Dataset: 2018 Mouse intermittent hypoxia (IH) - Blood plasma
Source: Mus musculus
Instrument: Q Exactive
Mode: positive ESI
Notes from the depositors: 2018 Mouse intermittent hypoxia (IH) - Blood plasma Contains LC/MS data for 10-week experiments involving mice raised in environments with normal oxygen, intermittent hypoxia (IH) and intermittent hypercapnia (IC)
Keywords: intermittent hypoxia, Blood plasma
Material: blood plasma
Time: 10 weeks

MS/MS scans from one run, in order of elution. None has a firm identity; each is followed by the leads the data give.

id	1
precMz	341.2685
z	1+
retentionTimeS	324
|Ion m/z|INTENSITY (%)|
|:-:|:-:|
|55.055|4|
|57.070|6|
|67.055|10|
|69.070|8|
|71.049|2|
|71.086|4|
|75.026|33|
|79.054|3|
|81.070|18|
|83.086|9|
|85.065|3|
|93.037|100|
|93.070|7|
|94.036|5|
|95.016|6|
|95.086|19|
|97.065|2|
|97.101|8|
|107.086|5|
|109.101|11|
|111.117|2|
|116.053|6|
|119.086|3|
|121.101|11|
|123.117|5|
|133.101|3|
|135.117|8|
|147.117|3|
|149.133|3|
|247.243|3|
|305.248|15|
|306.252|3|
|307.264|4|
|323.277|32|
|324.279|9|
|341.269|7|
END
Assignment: Neutral losses: 2 H2O to 305.248. Ion C20H37O4+, likely [M+H]+ of C20H36O4; structure open. Much of the strong signal is not assigned to this ion.

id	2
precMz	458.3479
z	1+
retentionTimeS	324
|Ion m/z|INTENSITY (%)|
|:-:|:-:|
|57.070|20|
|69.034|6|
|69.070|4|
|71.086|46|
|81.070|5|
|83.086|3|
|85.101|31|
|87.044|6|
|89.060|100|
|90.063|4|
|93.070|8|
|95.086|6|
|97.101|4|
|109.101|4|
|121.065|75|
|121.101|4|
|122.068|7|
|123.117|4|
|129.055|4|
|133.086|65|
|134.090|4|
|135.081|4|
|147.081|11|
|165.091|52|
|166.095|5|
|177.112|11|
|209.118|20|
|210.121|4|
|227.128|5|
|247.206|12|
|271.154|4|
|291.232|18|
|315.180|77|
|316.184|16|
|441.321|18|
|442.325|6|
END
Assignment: Neutral losses: NH3 to 441.321. [M+NH4]+ of C25H44O6; a weak lead is CCCCCCCCCc1ccc(OCCOCCOCCOCCOCCO)cc1 or something close to it. Likely class: Benzene and substituted derivatives.
Chance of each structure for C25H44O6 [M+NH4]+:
- CCCCCCC(C)(C)c1ccc(OCCOCCOCCOCCOCCO)cc1 (28%)
- CCCCCCCCCc1ccc(OCCOCCOCCOCCOCCO)cc1 (14%)
- something else (58%)

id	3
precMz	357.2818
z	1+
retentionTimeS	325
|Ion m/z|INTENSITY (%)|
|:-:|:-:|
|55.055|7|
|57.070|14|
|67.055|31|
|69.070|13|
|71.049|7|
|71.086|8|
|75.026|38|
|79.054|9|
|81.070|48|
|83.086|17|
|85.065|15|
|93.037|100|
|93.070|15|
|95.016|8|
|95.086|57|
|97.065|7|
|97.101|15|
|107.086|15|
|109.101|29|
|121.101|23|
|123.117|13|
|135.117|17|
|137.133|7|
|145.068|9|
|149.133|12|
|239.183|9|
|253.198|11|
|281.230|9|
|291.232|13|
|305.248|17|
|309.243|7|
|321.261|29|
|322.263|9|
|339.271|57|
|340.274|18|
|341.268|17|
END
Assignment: Neutral losses: H2O to 339.271, 2 H2O to 321.261. Low-mass fragments fit 95.086 C7H11+, 81.070 C6H9+, 67.055 C5H7+. Candidate ion formulas, none certain: C21H41O2S+ (88% of fragment height).

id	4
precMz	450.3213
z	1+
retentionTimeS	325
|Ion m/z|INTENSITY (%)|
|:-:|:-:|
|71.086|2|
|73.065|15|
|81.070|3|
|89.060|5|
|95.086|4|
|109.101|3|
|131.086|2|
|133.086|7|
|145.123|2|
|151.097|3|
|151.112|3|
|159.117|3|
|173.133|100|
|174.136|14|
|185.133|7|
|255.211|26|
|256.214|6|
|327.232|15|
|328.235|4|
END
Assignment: Likely CC(C)c1ccc2c(c1)CCC1C(C)(C(=O)OCCOCCOCCO)CCCC21C (C26H40O5, [M+NH4]+). Likely class: Prenol lipids.
Chance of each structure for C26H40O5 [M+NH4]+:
- CC(C)c1ccc2c(c1)CCC1C(C)(C(=O)OCCOCCOCCO)CCCC21C (73%)
- something else (27%)

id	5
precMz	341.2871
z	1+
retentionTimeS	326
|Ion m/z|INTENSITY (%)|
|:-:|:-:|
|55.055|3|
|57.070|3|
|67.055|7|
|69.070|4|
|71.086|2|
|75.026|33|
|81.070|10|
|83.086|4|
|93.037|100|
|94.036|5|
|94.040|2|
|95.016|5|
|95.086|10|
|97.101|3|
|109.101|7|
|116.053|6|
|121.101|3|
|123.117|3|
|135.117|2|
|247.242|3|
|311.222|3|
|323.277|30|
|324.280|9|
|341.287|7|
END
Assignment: Neutral losses: H2O to 323.277. Low-mass fragments fit 109.101 C8H13+, 95.086 C7H11+, 81.070 C6H9+. Candidate ion formulas, none certain: C21H41OS+ (80% of fragment height).

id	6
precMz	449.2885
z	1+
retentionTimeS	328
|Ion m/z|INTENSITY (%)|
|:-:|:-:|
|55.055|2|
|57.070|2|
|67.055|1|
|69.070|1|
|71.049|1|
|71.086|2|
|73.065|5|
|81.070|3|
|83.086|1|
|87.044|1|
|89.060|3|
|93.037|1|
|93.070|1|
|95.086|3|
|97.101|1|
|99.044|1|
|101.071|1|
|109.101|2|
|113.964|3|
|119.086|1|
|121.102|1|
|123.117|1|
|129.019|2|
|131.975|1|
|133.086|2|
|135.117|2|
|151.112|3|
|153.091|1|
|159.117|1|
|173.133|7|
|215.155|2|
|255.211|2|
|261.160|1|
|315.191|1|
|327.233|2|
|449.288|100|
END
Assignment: Low-mass fragments fit 173.133 C13H17+, 81.070 C6H9+, 73.065 C4H9O+. Candidate ion formulas, none certain: C26H41O6+ (87% of fragment height).

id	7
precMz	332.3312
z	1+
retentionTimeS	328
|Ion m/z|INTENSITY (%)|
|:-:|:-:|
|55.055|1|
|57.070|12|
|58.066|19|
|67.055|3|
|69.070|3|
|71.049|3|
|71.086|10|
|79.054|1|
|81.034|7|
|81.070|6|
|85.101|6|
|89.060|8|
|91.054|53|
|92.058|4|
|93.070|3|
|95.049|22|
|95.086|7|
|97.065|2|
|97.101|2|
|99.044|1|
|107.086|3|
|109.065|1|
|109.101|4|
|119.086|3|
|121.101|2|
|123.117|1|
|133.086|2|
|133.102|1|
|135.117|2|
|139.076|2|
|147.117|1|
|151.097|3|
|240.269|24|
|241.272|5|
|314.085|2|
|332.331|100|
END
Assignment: Likely Benzyl-dimethyl-tetradecylammonium, CCCCCCCCCCCCCC[N+](C)(C)Cc1ccccc1 or a close isomer (C23H42N, [M]+). Likely class: Benzene and substituted derivatives.
Chance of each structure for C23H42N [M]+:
- Benzyl-dimethyl-tetradecylammonium, CCCCCCCCCCCCCC[N+](C)(C)Cc1ccccc1 (88%)
- something else (12%)

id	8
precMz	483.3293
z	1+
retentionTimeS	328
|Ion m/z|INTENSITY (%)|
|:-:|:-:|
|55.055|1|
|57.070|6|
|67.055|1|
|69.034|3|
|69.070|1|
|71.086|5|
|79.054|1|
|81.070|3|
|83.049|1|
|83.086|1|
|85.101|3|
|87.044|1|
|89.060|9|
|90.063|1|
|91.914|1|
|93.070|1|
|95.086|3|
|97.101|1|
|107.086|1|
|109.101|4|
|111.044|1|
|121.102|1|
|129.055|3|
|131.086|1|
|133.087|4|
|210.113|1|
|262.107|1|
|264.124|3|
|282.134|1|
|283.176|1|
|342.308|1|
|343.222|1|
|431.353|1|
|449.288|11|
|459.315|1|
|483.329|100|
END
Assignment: Best ion formula, uncertain: C25H48NaO7+.
